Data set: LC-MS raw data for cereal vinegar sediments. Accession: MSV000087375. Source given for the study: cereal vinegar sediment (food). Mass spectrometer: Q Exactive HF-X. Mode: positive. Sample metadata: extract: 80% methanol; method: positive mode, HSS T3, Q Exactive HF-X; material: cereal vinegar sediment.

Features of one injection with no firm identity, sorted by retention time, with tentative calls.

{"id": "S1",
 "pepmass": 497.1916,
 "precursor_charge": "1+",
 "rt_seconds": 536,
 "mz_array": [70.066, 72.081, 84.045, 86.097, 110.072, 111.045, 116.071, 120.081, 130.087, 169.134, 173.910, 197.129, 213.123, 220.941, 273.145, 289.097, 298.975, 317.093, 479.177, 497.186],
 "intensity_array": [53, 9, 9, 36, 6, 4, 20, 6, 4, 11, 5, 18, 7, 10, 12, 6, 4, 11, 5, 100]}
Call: Low-mass fragments fit 169.134 C9H17N2O+, 130.087 C6H12NO2+, 120.081 C8H10N+, 116.071 C5H10NO2+, 111.045 C6H7O2+, 110.072 C5H8N3+, 86.097 C5H12N+, 84.045 C4H6NO+, 72.081 C4H10N+, 70.066 C4H8N+. Possible markers: 86.097 (leucine or isoleucine immonium), 84.045 (glutamate or glutamine fragment), 70.066 (proline immonium). Formula candidates: C22H26ClN10O2+ (85% of fragment height).

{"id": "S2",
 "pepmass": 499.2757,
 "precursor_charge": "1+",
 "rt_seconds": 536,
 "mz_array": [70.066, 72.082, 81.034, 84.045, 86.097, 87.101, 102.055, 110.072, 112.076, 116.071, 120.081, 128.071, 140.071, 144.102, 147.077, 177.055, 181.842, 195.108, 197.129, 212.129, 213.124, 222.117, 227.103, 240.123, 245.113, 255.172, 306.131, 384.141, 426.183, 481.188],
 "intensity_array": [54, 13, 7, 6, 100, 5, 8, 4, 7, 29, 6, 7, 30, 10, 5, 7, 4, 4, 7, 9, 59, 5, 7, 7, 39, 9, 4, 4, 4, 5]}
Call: Low-mass fragments fit 147.077 C5H11N2O3+, 144.102 C7H14NO2+, 128.071 C6H10NO2+, 120.081 C8H10N+, 116.071 C5H10NO2+, 86.097 C5H12N+, 84.045 C4H6NO+, 81.034 C5H5O+, 72.082 C4H10N+, 70.066 C4H8N+. Possible markers: 86.097 (leucine or isoleucine immonium), 70.066 (proline immonium). Formula candidates: C23H39N4O8+ (96% of fragment height).

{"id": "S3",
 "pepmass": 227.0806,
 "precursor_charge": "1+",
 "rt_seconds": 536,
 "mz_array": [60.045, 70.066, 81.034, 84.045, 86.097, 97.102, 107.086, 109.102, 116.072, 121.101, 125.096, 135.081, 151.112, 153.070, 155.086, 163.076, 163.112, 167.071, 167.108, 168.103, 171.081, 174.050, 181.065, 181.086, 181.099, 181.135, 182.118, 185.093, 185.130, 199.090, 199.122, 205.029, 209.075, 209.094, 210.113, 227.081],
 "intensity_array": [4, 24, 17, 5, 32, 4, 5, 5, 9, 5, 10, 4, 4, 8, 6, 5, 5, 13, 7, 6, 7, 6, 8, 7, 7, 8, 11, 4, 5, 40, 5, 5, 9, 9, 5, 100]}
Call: Low-mass fragments fit 155.086 C12H11+, 135.081 C9H11O+, 116.072 C5H10NO2+, 107.086 C8H11+, 86.097 C5H12N+, 84.045 C4H6NO+, 81.034 C5H5O+, 70.066 C4H8N+. Possible markers: 86.097 (leucine or isoleucine immonium), 70.066 (proline immonium).
